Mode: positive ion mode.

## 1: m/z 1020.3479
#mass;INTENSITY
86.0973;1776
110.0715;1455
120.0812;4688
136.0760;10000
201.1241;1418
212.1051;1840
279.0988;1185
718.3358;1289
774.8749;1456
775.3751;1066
By mass alone: 120.0812 C8H10N+, 110.0715 C5H8N3+, 86.0973 C5H12N+. Commonly read as 120.0812 (phenylalanine immonium), 86.0973 (leucine or isoleucine immonium), though other structures fit. No confident formula. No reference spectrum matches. tR 4.6 min.

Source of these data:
Organism: Homo sapiens
Acquired on: maXis
Extract: methanol
Time: time point 3
Material: saliva
Study: SEED - Saliva Metabolomics
